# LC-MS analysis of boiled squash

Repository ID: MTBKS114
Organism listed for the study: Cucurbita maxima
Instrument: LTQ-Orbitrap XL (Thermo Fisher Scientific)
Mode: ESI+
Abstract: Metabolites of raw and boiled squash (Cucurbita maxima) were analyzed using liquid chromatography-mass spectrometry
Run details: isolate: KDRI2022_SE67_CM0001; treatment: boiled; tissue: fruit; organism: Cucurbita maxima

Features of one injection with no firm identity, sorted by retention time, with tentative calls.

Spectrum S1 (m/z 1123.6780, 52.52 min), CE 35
- 845.468  5
- 994.562  9
- 1037.635  5
- 1065.658  100
- 1066.610  56
- 1067.611  5
- 1105.657  22 C60H90N8NaO10+ loss of H2O
- 1106.619  14
Interpretation: Tentatively Aureobasidin A, CCC(C)C1NC(=O)C2CCCN2C(=O)C(Cc2ccccc2)N(C)C(=O)C(Cc2ccccc2)NC(=O)C(C(C)C)N(C)C(=O)C(C(C)CC)OC(=O)C(C(C)(C)O)N(C)C(=O)C(CC(C)C)NC(=O)C(C(C)C)N(C)C1=O or a related isomer (C60H92N8O11, [M+Na]+). A better scan would help confirm this. Estimated probability 0.67.
Structure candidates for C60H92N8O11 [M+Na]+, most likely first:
  Aureobasidin A, CCC(C)C1NC(=O)C2CCCN2C(=O)C(Cc2ccccc2)N(C)C(=O)C(Cc2ccccc2)NC(=O)C(C(C)C)N(C)C(=O)C(C(C)CC)OC(=O)C(C(C)(C)O)N(C)C(=O)C(CC(C)C)NC(=O)C(C(C)C)N(C)C1=O (0.14)
  none of these (0.86)

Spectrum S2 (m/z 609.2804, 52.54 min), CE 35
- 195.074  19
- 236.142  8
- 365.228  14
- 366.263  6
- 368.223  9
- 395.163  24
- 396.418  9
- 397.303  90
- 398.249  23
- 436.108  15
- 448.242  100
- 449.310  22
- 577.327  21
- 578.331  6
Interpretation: Best ion formula, uncertain: C33H41N2O9+. A better scan would help confirm this.

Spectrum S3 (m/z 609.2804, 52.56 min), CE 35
- 195.137  18 C12H19O2+
- 236.220  7
- 365.242  11 C20H33N2O4+
- 366.275  5
- 368.313  8
- 395.273  24
- 396.405  9
- 397.298  88
- 398.258  20
- 436.171  14
- 448.222  100
- 449.217  23 C24H33O8+ loss of C9H8N2O
- 577.280  22
- 578.357  8
Interpretation: [M+H]+ of C33H40N2O9; best candidate, uncertain: Reserpine, COC(=O)C1C2CC3c4[nH]c5cc(OC)ccc5c4CCN3CC2CC(OC(=O)c2cc(OC)c(OC)c(OC)c2)C1OC. A better scan would help confirm this. Estimated probability 0.50.
Structure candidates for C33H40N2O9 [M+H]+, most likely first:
  Reserpine, COC(=O)C1C2CC3c4[nH]c5cc(OC)ccc5c4CCN3CC2CC(OC(=O)c2cc(OC)c(OC)c(OC)c2)C1OC (0.50)
  Methoserpidine, COC(=O)C1C2CC3c4[nH]c5ccc(OC)cc5c4CCN3CC2CC(OC(=O)c2cc(OC)c(OC)c(OC)c2)C1OC (0.14)
  none of these (0.36)

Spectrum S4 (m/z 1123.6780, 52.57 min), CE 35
- 845.480  14
- 994.571  8
- 995.522  5 C51H72N8NaO11+ loss of C9H20
- 1037.609  5
- 1065.598  100 C56H82N8NaO11+ loss of C4H10
- 1066.619  58 C57H85N7NaO11+ loss of C3H7N
- 1067.661  11
- 1105.641  23
- 1106.672  17
Interpretation: Tentatively Aureobasidin A, CCC(C)C1NC(=O)C2CCCN2C(=O)C(Cc2ccccc2)N(C)C(=O)C(Cc2ccccc2)NC(=O)C(C(C)C)N(C)C(=O)C(C(C)CC)OC(=O)C(C(C)(C)O)N(C)C(=O)C(CC(C)C)NC(=O)C(C(C)C)N(C)C1=O or a related isomer (C60H92N8O11, [M+Na]+). A better scan would help confirm this. Estimated probability 0.67.
Structure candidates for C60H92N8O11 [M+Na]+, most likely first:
  Aureobasidin A, CCC(C)C1NC(=O)C2CCCN2C(=O)C(Cc2ccccc2)N(C)C(=O)C(Cc2ccccc2)NC(=O)C(C(C)C)N(C)C(=O)C(C(C)CC)OC(=O)C(C(C)(C)O)N(C)C(=O)C(CC(C)C)NC(=O)C(C(C)C)N(C)C1=O (0.14)
  none of these (0.86)

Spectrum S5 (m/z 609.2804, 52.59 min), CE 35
- 195.073  15
- 236.152  8
- 365.145  12
- 366.208  5 C23H28NO3+
- 368.123  13
- 395.234  22
- 396.427  9
- 397.246  86
- 398.314  21
- 436.114  13
- 448.246  100 C28H34NO4+ loss of C5H7NO5
- 449.245  22
- 577.245  19
- 578.288  9
Interpretation: [M+H]+ of C33H40N2O9; best candidate, uncertain: Reserpine, COC(=O)C1C2CC3c4[nH]c5cc(OC)ccc5c4CCN3CC2CC(OC(=O)c2cc(OC)c(OC)c(OC)c2)C1OC. A better scan would help confirm this. Estimated probability 0.57.
Structure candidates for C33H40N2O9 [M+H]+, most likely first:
  Reserpine, COC(=O)C1C2CC3c4[nH]c5cc(OC)ccc5c4CCN3CC2CC(OC(=O)c2cc(OC)c(OC)c(OC)c2)C1OC (0.57)
  Methoserpidine, COC(=O)C1C2CC3c4[nH]c5ccc(OC)cc5c4CCN3CC2CC(OC(=O)c2cc(OC)c(OC)c(OC)c2)C1OC (0.13)
  none of these (0.30)

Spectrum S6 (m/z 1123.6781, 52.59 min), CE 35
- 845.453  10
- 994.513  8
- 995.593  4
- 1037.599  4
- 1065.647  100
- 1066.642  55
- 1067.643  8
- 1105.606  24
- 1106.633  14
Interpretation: Best ion formula, uncertain: C60H92N8NaO11+.

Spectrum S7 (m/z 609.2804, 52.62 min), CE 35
- 195.157  17
- 236.138  7
- 365.214  13
- 366.222  4 C27H28N+
- 368.238  9 C27H30N+
- 395.295  21
- 397.178  97
- 398.279  21
- 436.223  11
- 448.228  100 C31H30NO2+ loss of C2H11NO7
- 449.355  22
- 577.252  20 C32H37N2O8+ loss of CH4O
- 578.277  7
Interpretation: Best ion formula, uncertain: C33H41N2O9+. A better scan would help confirm this. Estimated probability 0.81.
Structure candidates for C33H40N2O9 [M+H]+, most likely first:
  Reserpine, COC(=O)C1C2CC3c4[nH]c5cc(OC)ccc5c4CCN3CC2CC(OC(=O)c2cc(OC)c(OC)c(OC)c2)C1OC (0.23)
  Methoserpidine, COC(=O)C1C2CC3c4[nH]c5ccc(OC)cc5c4CCN3CC2CC(OC(=O)c2cc(OC)c(OC)c(OC)c2)C1OC (0.14)
  COC(=O)C1C2CC3c4[nH]c5cc(CO)ccc5c4CCN3CC2CC(OC(=O)c2cc(OC)c(OC)c(OC)c2)C1OC (0.03)
  none of these (0.60)

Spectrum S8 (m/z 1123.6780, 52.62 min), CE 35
- 845.493  12
- 994.607  8
- 995.632  4
- 1065.613  100
- 1066.655  54
- 1067.743  7
- 1105.663  22 C60H90N8NaO10+ loss of H2O
- 1106.659  15 C60H89N7NaO11+ loss of NH3
Interpretation: Tentatively Aureobasidin A, CCC(C)C1NC(=O)C2CCCN2C(=O)C(Cc2ccccc2)N(C)C(=O)C(Cc2ccccc2)NC(=O)C(C(C)C)N(C)C(=O)C(C(C)CC)OC(=O)C(C(C)(C)O)N(C)C(=O)C(CC(C)C)NC(=O)C(C(C)C)N(C)C1=O or a related isomer (C60H92N8O11, [M+Na]+). A better scan would help confirm this. Estimated probability 0.67.
Structure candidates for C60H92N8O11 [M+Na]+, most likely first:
  Aureobasidin A, CCC(C)C1NC(=O)C2CCCN2C(=O)C(Cc2ccccc2)N(C)C(=O)C(Cc2ccccc2)NC(=O)C(C(C)C)N(C)C(=O)C(C(C)CC)OC(=O)C(C(C)(C)O)N(C)C(=O)C(CC(C)C)NC(=O)C(C(C)C)N(C)C1=O (0.14)
  none of these (0.86)

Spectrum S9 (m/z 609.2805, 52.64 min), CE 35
- 195.162  19
- 236.132  7
- 365.224  13
- 366.344  5
- 368.152  11
- 395.227  23
- 397.198  98
- 398.264  20
- 436.179  16 C25H26NO6+ loss of C8H15NO3
- 448.190  100 C30H26NO3+ loss of C3H15NO6
- 449.302  23 C30H41O3+ loss of C3N2O6
- 577.310  22
- 578.331  6
Interpretation: [M+H]+ of C33H40N2O9; best candidate, uncertain: Reserpine, COC(=O)C1C2CC3c4[nH]c5cc(OC)ccc5c4CCN3CC2CC(OC(=O)c2cc(OC)c(OC)c(OC)c2)C1OC. Estimated probability 0.56.
Structure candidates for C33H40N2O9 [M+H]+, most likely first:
  Reserpine, COC(=O)C1C2CC3c4[nH]c5cc(OC)ccc5c4CCN3CC2CC(OC(=O)c2cc(OC)c(OC)c(OC)c2)C1OC (0.56)
  none of these (0.44)

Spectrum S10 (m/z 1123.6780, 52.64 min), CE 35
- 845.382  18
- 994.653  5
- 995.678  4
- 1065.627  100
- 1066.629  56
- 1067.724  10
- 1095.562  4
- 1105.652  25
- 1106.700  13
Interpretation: Best ion formula, uncertain: C60H92N8NaO11+. Estimated probability 0.62.
Structure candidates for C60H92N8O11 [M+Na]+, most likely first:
  Aureobasidin A, CCC(C)C1NC(=O)C2CCCN2C(=O)C(Cc2ccccc2)N(C)C(=O)C(Cc2ccccc2)NC(=O)C(C(C)C)N(C)C(=O)C(C(C)CC)OC(=O)C(C(C)(C)O)N(C)C(=O)C(CC(C)C)NC(=O)C(C(C)C)N(C)C1=O (0.30)
  none of these (0.70)

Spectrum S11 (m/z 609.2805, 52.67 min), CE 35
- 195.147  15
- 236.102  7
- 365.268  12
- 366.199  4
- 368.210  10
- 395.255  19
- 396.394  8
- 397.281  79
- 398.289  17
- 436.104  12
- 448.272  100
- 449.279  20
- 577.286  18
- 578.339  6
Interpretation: Best ion formula, uncertain: C33H41N2O9+. A better scan would help confirm this.

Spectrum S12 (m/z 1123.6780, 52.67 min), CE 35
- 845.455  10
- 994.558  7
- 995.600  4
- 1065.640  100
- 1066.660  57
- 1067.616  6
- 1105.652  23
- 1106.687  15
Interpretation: Best ion formula, uncertain: C60H92N8NaO11+. A better scan would help confirm this.

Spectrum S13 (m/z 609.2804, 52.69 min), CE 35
- 195.189  17
- 236.157  7
- 365.202  13 C26H25N2+
- 366.313  4
- 368.178  8
- 395.281  23
- 397.204  93
- 398.217  19 C20H32NO7+
- 436.208  12
- 448.206  100
- 449.226  21
- 577.312  19
- 578.354  6
Interpretation: [M+H]+ of C33H40N2O9; best candidate, uncertain: Reserpine, COC(=O)C1C2CC3c4[nH]c5cc(OC)ccc5c4CCN3CC2CC(OC(=O)c2cc(OC)c(OC)c(OC)c2)C1OC. Estimated probability 0.56.
Structure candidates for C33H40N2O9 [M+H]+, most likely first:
  Reserpine, COC(=O)C1C2CC3c4[nH]c5cc(OC)ccc5c4CCN3CC2CC(OC(=O)c2cc(OC)c(OC)c(OC)c2)C1OC (0.56)
  none of these (0.44)

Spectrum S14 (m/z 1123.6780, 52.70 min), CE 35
- 845.526  21
- 994.544  8 C54H77N5NaO11+ loss of C6H15N3
- 995.585  4
- 1037.619  5
- 1065.608  100 C56H82N8NaO11+ loss of C4H10
- 1066.634  60
- 1067.725  8
- 1105.660  25 C60H90N8NaO10+ loss of H2O
- 1106.627  16
Interpretation: Tentatively Aureobasidin A, CCC(C)C1NC(=O)C2CCCN2C(=O)C(Cc2ccccc2)N(C)C(=O)C(Cc2ccccc2)NC(=O)C(C(C)C)N(C)C(=O)C(C(C)CC)OC(=O)C(C(C)(C)O)N(C)C(=O)C(CC(C)C)NC(=O)C(C(C)C)N(C)C1=O or a related isomer (C60H92N8O11, [M+Na]+). A better scan would help confirm this. Estimated probability 0.68.
Structure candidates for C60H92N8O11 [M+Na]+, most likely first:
  Aureobasidin A, CCC(C)C1NC(=O)C2CCCN2C(=O)C(Cc2ccccc2)N(C)C(=O)C(Cc2ccccc2)NC(=O)C(C(C)C)N(C)C(=O)C(C(C)CC)OC(=O)C(C(C)(C)O)N(C)C(=O)C(CC(C)C)NC(=O)C(C(C)C)N(C)C1=O (0.68)
  none of these (0.32)

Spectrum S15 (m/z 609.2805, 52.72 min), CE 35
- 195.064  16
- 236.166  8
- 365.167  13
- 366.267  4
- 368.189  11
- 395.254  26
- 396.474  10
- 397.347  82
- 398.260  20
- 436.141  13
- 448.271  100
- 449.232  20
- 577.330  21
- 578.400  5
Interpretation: Best ion formula, uncertain: C33H41N2O9+. A better scan would help confirm this.

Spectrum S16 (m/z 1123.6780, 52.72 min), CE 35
- 845.428  15
- 994.583  7
- 995.544  5 C53H76N6NaO11+ loss of C7H16N2
- 1037.597  4
- 1065.624  100 C58H86N6NaO11+ loss of C2H6N2
- 1066.673  57
- 1067.683  8
- 1105.613  22
- 1106.662  17 C60H89N7NaO11+ loss of NH3
Interpretation: Ion C60H92N8NaO11+, likely [M+Na]+ of C60H92N8O11; structure open. A better scan would help confirm this. Estimated probability 0.81.
Structure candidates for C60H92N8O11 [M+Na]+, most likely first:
  Aureobasidin A, CCC(C)C1NC(=O)C2CCCN2C(=O)C(Cc2ccccc2)N(C)C(=O)C(Cc2ccccc2)NC(=O)C(C(C)C)N(C)C(=O)C(C(C)CC)OC(=O)C(C(C)(C)O)N(C)C(=O)C(CC(C)C)NC(=O)C(C(C)C)N(C)C1=O (0.29)
  none of these (0.71)

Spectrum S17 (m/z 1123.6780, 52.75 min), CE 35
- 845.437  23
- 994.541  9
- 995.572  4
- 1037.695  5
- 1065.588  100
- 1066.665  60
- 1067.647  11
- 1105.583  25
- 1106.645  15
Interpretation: Best ion formula, uncertain: C60H92N8NaO11+. A better scan would help confirm this. Much of the strong signal is not assigned to this ion.

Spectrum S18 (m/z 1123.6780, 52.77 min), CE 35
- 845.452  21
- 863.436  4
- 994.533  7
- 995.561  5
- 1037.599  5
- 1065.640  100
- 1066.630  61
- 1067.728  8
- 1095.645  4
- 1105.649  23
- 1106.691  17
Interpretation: Best ion formula, uncertain: C60H92N8NaO11+.

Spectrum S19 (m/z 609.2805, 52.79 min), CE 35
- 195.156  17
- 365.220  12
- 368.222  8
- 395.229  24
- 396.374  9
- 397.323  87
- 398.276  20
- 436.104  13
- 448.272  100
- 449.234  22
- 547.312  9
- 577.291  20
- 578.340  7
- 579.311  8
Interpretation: Best ion formula, uncertain: C33H41N2O9+. A better scan would help confirm this.

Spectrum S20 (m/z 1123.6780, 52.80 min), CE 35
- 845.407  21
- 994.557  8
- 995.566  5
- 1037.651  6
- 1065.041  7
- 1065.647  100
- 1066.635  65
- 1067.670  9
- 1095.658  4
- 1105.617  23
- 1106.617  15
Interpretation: Best ion formula, uncertain: C60H92N8NaO11+.

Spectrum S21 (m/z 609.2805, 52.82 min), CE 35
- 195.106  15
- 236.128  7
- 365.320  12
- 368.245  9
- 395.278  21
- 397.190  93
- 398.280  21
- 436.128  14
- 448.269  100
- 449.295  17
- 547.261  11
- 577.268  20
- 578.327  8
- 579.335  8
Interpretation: Best ion formula, uncertain: C33H41N2O9+. A better scan would help confirm this.

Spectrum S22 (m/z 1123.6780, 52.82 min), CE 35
- 845.417  20
- 994.578  8
- 995.497  4
- 1065.664  100
- 1066.620  57 C57H85N7NaO11+ loss of C3H7N
- 1067.662  9
- 1105.706  26
- 1106.648  13 C60H89N7NaO11+ loss of NH3
Interpretation: Tentatively Aureobasidin A, CCC(C)C1NC(=O)C2CCCN2C(=O)C(Cc2ccccc2)N(C)C(=O)C(Cc2ccccc2)NC(=O)C(C(C)C)N(C)C(=O)C(C(C)CC)OC(=O)C(C(C)(C)O)N(C)C(=O)C(CC(C)C)NC(=O)C(C(C)C)N(C)C1=O or a related isomer (C60H92N8O11, [M+Na]+). A better scan would help confirm this. Estimated probability 0.68.
Structure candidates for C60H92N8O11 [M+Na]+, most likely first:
  Aureobasidin A, CCC(C)C1NC(=O)C2CCCN2C(=O)C(Cc2ccccc2)N(C)C(=O)C(Cc2ccccc2)NC(=O)C(C(C)C)N(C)C(=O)C(C(C)CC)OC(=O)C(C(C)(C)O)N(C)C(=O)C(CC(C)C)NC(=O)C(C(C)C)N(C)C1=O (0.68)
  none of these (0.32)

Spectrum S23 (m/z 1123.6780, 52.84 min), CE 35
- 845.547  10
- 994.645  8
- 1065.605  100 C56H82N8NaO11+ loss of C4H10
- 1066.684  62
- 1067.678  6
- 1105.637  25
- 1106.699  16
Interpretation: Ion C60H92N8NaO11+, likely [M+Na]+ of C60H92N8O11; structure open. A better scan would help confirm this. Estimated probability 0.81.
Structure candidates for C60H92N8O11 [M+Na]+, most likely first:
  Aureobasidin A, CCC(C)C1NC(=O)C2CCCN2C(=O)C(Cc2ccccc2)N(C)C(=O)C(Cc2ccccc2)NC(=O)C(C(C)C)N(C)C(=O)C(C(C)CC)OC(=O)C(C(C)(C)O)N(C)C(=O)C(CC(C)C)NC(=O)C(C(C)C)N(C)C1=O (0.29)
  none of these (0.71)

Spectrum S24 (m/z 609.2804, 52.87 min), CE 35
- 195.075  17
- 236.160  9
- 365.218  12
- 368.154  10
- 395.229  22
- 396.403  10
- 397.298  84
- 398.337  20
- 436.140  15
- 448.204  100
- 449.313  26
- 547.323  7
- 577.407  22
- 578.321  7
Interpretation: Best ion formula, uncertain: C33H41N2O9+. A better scan would help confirm this.

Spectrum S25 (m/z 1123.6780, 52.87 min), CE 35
- 845.528  17
- 994.504  9
- 995.553  4
- 1037.574  5 C54H78N8NaO11+ loss of C6H14
- 1065.632  100
- 1066.653  60
- 1067.630  7
- 1105.607  23
- 1106.697  16
Interpretation: Ion C60H92N8NaO11+, likely [M+Na]+ of C60H92N8O11; structure open. Estimated probability 0.84.
Structure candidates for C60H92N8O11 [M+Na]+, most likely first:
  Aureobasidin A, CCC(C)C1NC(=O)C2CCCN2C(=O)C(Cc2ccccc2)N(C)C(=O)C(Cc2ccccc2)NC(=O)C(C(C)C)N(C)C(=O)C(C(C)CC)OC(=O)C(C(C)(C)O)N(C)C(=O)C(CC(C)C)NC(=O)C(C(C)C)N(C)C1=O (0.30)
  none of these (0.70)

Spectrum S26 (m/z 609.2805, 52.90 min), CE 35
- 195.127  20
- 236.114  9 C9H18NO6+
- 365.212  11 C24H29O3+
- 366.358  5
- 368.173  13
- 395.239  23
- 397.177  100
- 398.270  22 C25H36NO3+
- 436.148  15
- 448.183  100
- 449.235  21
- 547.252  7
- 577.275  21
- 578.345  7
Interpretation: [M+H]+ of C33H40N2O9; best candidate, uncertain: Reserpine, COC(=O)C1C2CC3c4[nH]c5cc(OC)ccc5c4CCN3CC2CC(OC(=O)c2cc(OC)c(OC)c(OC)c2)C1OC. A better scan would help confirm this. Estimated probability 0.51.
Structure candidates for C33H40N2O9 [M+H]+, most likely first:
  Reserpine, COC(=O)C1C2CC3c4[nH]c5cc(OC)ccc5c4CCN3CC2CC(OC(=O)c2cc(OC)c(OC)c(OC)c2)C1OC (0.51)
  Methoserpidine, COC(=O)C1C2CC3c4[nH]c5ccc(OC)cc5c4CCN3CC2CC(OC(=O)c2cc(OC)c(OC)c(OC)c2)C1OC (0.12)
  none of these (0.37)

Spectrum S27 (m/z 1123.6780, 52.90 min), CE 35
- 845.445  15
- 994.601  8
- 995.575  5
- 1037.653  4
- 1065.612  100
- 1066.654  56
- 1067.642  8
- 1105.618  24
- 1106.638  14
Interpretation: Ion C60H92N8NaO11+, likely [M+Na]+ of C60H92N8O11; structure open. A better scan would help confirm this. Estimated probability 0.81.
Structure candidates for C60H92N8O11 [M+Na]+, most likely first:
  Aureobasidin A, CCC(C)C1NC(=O)C2CCCN2C(=O)C(Cc2ccccc2)N(C)C(=O)C(Cc2ccccc2)NC(=O)C(C(C)C)N(C)C(=O)C(C(C)CC)OC(=O)C(C(C)(C)O)N(C)C(=O)C(CC(C)C)NC(=O)C(C(C)C)N(C)C1=O (0.29)
  none of these (0.71)

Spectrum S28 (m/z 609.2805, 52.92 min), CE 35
- 195.052  16
- 236.119  9
- 365.253  11
- 366.198  4
- 368.206  10 C19H30NO6+
- 395.273  21 C30H35+
- 397.245  83
- 398.288  20
- 436.203  11
- 448.235  100 C24H34NO7+ loss of C9H7NO2
- 449.214  21
- 577.229  21
- 578.278  8
Interpretation: [M+H]+ of C33H40N2O9; best candidate, uncertain: Reserpine, COC(=O)C1C2CC3c4[nH]c5cc(OC)ccc5c4CCN3CC2CC(OC(=O)c2cc(OC)c(OC)c(OC)c2)C1OC. A better scan would help confirm this. Estimated probability 0.51.
Structure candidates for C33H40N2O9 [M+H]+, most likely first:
  Reserpine, COC(=O)C1C2CC3c4[nH]c5cc(OC)ccc5c4CCN3CC2CC(OC(=O)c2cc(OC)c(OC)c(OC)c2)C1OC (0.51)
  Methoserpidine, COC(=O)C1C2CC3c4[nH]c5ccc(OC)cc5c4CCN3CC2CC(OC(=O)c2cc(OC)c(OC)c(OC)c2)C1OC (0.14)
  none of these (0.35)

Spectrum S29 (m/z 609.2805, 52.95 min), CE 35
- 195.166  15
- 236.275  6
- 365.256  9
- 368.252  12
- 395.245  22
- 397.209  90
- 398.269  19 C25H36NO3+
- 436.202  12
- 448.217  100
- 449.224  20
- 547.333  5
- 577.323  21
- 578.313  6
Interpretation: [M+H]+ of C33H40N2O9; best candidate, uncertain: Reserpine, COC(=O)C1C2CC3c4[nH]c5cc(OC)ccc5c4CCN3CC2CC(OC(=O)c2cc(OC)c(OC)c(OC)c2)C1OC. Estimated probability 0.56.
Structure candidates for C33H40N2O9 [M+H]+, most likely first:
  Reserpine, COC(=O)C1C2CC3c4[nH]c5cc(OC)ccc5c4CCN3CC2CC(OC(=O)c2cc(OC)c(OC)c(OC)c2)C1OC (0.56)
  none of these (0.44)
